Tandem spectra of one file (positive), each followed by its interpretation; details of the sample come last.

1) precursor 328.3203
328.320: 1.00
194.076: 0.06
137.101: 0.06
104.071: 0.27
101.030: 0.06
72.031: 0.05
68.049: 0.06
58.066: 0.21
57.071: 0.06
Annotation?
Ion formula C20H42NO2+; adduct and structure open. This scan alone may not settle the call. Confidence 0.98. RT = 47.5 min.
Peak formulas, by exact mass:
  328.320 = C20H42NO2+ precursor
  104.071 = C4H10NO2+
  68.049 = C4H6N+
  58.066 = C3H8N+
  57.071 = C4H9+
Possible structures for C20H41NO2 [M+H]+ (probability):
  carboxymethyl-hexadecyl-dimethylazanium, CCCCCCCCCCCCCCCC[N+](C)(C)CC(=O)[O-]: 0.18
  not listed: 0.82

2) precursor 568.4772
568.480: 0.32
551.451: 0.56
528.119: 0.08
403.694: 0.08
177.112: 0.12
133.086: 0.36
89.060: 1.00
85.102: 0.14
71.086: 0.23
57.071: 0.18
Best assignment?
[M+NH4]+ of C30H62O8; a weak lead is CCCCCCCCCCCCCCCCOCCOCCOCCOCCOCCOCCOCCO or something close to it. Confidence 0.61. RT = 47.6 min.
Peak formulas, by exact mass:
  568.480 = C30H66NO8+ precursor
  85.102 = C6H13+
  71.086 = C5H11+
  57.071 = C4H9+
Possible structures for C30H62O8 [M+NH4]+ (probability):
  CCCCCCCCCCCCCCCCOCCOCCOCCOCCOCCOCCOCCO: 0.61
  not listed: 0.39

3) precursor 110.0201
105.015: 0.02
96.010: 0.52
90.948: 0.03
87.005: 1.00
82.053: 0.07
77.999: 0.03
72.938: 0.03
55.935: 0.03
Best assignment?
Probably not a sample metabolite as such: magnesium adduct ion, MgC2H4N3O+. Confidence 0.92. RT = 47.6 min

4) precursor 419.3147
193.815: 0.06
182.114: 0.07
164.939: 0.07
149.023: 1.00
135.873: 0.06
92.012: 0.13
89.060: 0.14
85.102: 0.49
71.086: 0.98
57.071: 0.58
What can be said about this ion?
Small ions: 89.060 C4H9O2+, 85.102 C6H13+. RT = 47.7 min

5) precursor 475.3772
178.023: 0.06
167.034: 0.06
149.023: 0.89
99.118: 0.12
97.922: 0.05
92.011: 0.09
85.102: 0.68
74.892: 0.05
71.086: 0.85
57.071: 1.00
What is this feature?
C30H51O4+; most likely C30H50O4 as [M+H]+. No structure assigned. Class: Benzene and substituted derivatives. Confidence 0.88. RT = 47.7 min.
Peak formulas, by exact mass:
  167.034 = C8H7O4+
  149.023 = C8H5O3+
  99.118 = C7H15+
  85.102 = C6H13+
  71.086 = C5H11+
  57.071 = C4H9+
Possible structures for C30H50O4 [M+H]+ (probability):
  bis(9-methyldecyl) benzene-1,2-dicarboxylate, CC(C)CCCCCCCCOC(=O)c1ccccc1C(=O)OCCCCCCCCC(C)C: 0.15
  Diundecyl phthalate, CCCCCCCCCCCOC(=O)c1ccccc1C(=O)OCCCCCCCCCCC: 0.07
  bis(3,7,7-trimethyloctyl) benzene-1,2-dicarboxylate, CC(CCCC(C)(C)C)CCOC(=O)c1ccccc1C(=O)OCCC(C)CCCC(C)(C)C: 0.05
  not listed: 0.73

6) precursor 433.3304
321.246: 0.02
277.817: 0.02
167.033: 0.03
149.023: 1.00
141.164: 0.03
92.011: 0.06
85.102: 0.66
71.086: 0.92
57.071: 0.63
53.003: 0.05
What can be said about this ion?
C27H45O4+; most likely C27H44O4 as [M+H]+. No structure assigned. Confidence 0.92. RT = 47.8 min.
Peak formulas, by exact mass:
  149.023 = C8H5O3+
  85.102 = C6H13+
  71.086 = C5H11+
  57.071 = C4H9+
  53.003 = C3HO+
Possible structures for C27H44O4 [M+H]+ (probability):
  CC(C)CCCCCCCOC(=O)c1ccccc1C(=O)OCCCCCCC(C)C: 0.14
  2-O-decyl 1-O-nonyl benzene-1,2-dicarboxylate, CCCCCCCCCCOC(=O)c1ccccc1C(=O)OCCCCCCCCC: 0.09
  not listed: 0.77

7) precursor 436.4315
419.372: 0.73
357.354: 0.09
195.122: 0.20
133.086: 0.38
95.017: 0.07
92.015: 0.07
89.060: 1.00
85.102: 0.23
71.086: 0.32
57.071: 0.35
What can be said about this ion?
Small ions: 89.060 C4H9O2+, 85.102 C6H13+. Possible markers: 89.060 (polyethylene glycol unit). RT = 47.8 min

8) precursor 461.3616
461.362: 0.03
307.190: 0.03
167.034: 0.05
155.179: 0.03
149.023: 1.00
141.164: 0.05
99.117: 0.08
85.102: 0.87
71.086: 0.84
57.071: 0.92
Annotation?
[M+H]+ of C29H48O4; a weak lead is CC(C)CCCCCCCCOC(=O)c1ccccc1C(=O)OCCCCCCCC(C)C or something close to it. Confidence 0.51. RT = 47.9 min.
Peak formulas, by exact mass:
  461.362 = C29H49O4+ precursor
  167.034 = C8H7O4+
  149.023 = C8H5O3+
  141.164 = C10H21+
  99.117 = C7H15+
  85.102 = C6H13+
  71.086 = C5H11+
  57.071 = C4H9+
Possible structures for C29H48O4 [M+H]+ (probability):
  CC(C)CCCCCCCCOC(=O)c1ccccc1C(=O)OCCCCCCCC(C)C: 0.16
  1-O-decyl 2-O-undecyl benzene-1,2-dicarboxylate, CCCCCCCCCCCOC(=O)c1ccccc1C(=O)OCCCCCCCCCC: 0.08
  CC(C)CCCCCCCCCCOC(=O)c1ccccc1C(=O)OCCCCCC(C)C: 0.05
  1-O-decyl 2-O-(9-methyldecyl) benzene-1,2-dicarboxylate, CCCCCCCCCCOC(=O)c1ccccc1C(=O)OCCCCCCCCC(C)C: 0.04
  2-O-(8-methylnonyl) 1-O-undecyl benzene-1,2-dicarboxylate, CCCCCCCCCCCOC(=O)c1ccccc1C(=O)OCCCCCCCC(C)C: 0.03
  not listed: 0.64

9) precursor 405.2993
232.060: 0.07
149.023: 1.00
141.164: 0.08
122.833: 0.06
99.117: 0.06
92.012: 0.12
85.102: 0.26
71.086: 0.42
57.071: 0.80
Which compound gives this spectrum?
C25H41O4+; most likely C25H40O4 as [M+H]+. No structure assigned. Class: Benzene and substituted derivatives. Confidence 0.98. RT = 47.9 min.
Peak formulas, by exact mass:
  149.023 = C8H5O3+
  141.164 = C10H21+
  99.117 = C7H15+
  85.102 = C6H13+
  71.086 = C5H11+
  57.071 = C4H9+
Possible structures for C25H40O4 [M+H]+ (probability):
  1-O-heptyl 2-O-(8-methylnonyl) benzene-1,2-dicarboxylate, CCCCCCCOC(=O)c1ccccc1C(=O)OCCCCCCCC(C)C: 0.20
  CC(C)CCCCCCCOC(=O)c1ccccc1C(=O)OCCCCC(C)C (in silico): 0.10
  CC(C)CCCCCCOC(=O)c1ccccc1C(=O)OCCCCCC(C)C: 0.05
  CCCCCCCCCCOC(=O)c1ccccc1C(=O)OC(C(C)C)C(C)C: 0.04
  not listed: 0.61

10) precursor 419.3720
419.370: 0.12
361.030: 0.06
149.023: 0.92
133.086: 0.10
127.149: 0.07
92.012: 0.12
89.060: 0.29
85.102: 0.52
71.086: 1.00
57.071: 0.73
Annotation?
Best ion formula, uncertain: C24H51O5+. Confidence 0.65. RT = 47.9 min.
Peak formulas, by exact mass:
  419.370 = C24H51O5+ precursor
  127.149 = C9H19+
  85.102 = C6H13+
  71.086 = C5H11+
  57.071 = C4H9+
Possible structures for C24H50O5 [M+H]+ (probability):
  2-[2-[2-(2-hexadecoxyethoxy)ethoxy]ethoxy]ethanol, CCCCCCCCCCCCCCCCOCCOCCOCCOCCO: 0.49
  not listed: 0.51

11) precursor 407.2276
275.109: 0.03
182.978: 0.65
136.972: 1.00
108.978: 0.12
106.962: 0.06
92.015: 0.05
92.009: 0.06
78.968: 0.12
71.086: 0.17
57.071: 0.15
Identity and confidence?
C20H39O4S2+; most likely C20H38O4S2 as [M+H]+. No structure assigned. Confidence 0.90. RT = 47.9 min.
Peak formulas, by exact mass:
  182.978 = C4H7O4S2+
  136.972 = C3H5O2S2+
  108.978 = C2H5OS2+
  106.962 = C2H3OS2+
  78.968 = CH3S2+
  71.086 = C5H11+
  57.071 = C4H9+
Possible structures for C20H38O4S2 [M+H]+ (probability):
  CCCCC(CC)COC(=O)CSSCC(=O)OCC(CC)CCCC: 0.40
  CC(C)CCCCCOC(=O)CSSCC(=O)OCCCCCC(C)C: 0.06
  octyl 2-[(2-octoxy-2-oxoethyl)disulfanyl]acetate, CCCCCCCCOC(=O)CSSCC(=O)OCCCCCCCC: 0.04
  not listed: 0.50

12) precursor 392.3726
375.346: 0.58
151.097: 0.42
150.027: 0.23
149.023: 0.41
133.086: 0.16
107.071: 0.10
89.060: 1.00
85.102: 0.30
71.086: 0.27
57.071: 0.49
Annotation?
[M+NH4]+ of C22H46O4; a weak lead is 1-[2-[2-(2-butoxyethoxy)ethoxy]ethoxy]dodecane, CCCCCCCCCCCCOCCOCCOCCOCCCC or something close to it. Confidence 0.63. RT = 48.0 min.
Peak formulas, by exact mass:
  151.097 = C6H15O4+
  107.071 = C4H11O3+
  85.102 = C6H13+
  71.086 = C5H11+
  57.071 = C4H9+
Possible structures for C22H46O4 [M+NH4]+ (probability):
  1-[2-[2-(2-butoxyethoxy)ethoxy]ethoxy]dodecane, CCCCCCCCCCCCOCCOCCOCCOCCCC: 0.63
  not listed: 0.37

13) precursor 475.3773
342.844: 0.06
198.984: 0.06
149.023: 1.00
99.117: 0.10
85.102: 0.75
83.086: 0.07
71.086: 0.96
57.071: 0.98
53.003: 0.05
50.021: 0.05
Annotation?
C30H51O4+; most likely C30H50O4 as [M+H]+. No structure assigned. Confidence 0.88. RT = 48.1 min.
Peak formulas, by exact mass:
  149.023 = C8H5O3+
  99.117 = C7H15+
  85.102 = C6H13+
  83.086 = C6H11+
  71.086 = C5H11+
  57.071 = C4H9+
  53.003 = C3HO+
Possible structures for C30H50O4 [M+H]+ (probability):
  bis(9-methyldecyl) benzene-1,2-dicarboxylate, CC(C)CCCCCCCCOC(=O)c1ccccc1C(=O)OCCCCCCCCC(C)C: 0.15
  Diundecyl phthalate, CCCCCCCCCCCOC(=O)c1ccccc1C(=O)OCCCCCCCCCCC: 0.07
  bis(3,7,7-trimethyloctyl) benzene-1,2-dicarboxylate, CC(CCCC(C)(C)C)CCOC(=O)c1ccccc1C(=O)OCCC(C)CCCC(C)(C)C: 0.05
  not listed: 0.73

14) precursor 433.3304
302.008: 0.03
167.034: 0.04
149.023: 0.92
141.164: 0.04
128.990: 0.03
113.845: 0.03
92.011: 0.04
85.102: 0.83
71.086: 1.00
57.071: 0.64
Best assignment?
C27H45O4+; most likely C27H44O4 as [M+H]+. No structure assigned. Class: Benzene and substituted derivatives. Confidence 0.92. RT = 48.1 min.
Peak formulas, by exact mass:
  167.034 = C8H7O4+
  149.023 = C8H5O3+
  141.164 = C10H21+
  85.102 = C6H13+
  71.086 = C5H11+
  57.071 = C4H9+
Possible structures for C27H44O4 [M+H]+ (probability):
  CC(C)CCCCCCCOC(=O)c1ccccc1C(=O)OCCCCCCC(C)C: 0.14
  2-O-decyl 1-O-nonyl benzene-1,2-dicarboxylate, CCCCCCCCCCOC(=O)c1ccccc1C(=O)OCCCCCCCCC: 0.09
  not listed: 0.77

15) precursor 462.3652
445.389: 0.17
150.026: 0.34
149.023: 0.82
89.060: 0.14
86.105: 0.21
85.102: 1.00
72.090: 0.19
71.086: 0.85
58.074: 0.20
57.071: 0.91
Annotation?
C29H49O4+; most likely C29H48O4 as [M+H]+. No structure assigned. What was isolated is the M+1 isotope of that ion. Confidence 0.87. RT = 48.2 min

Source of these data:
Instrument: Q Exactive
Material: sewage sludge
Method: iterative inclusion list acquisition
Title: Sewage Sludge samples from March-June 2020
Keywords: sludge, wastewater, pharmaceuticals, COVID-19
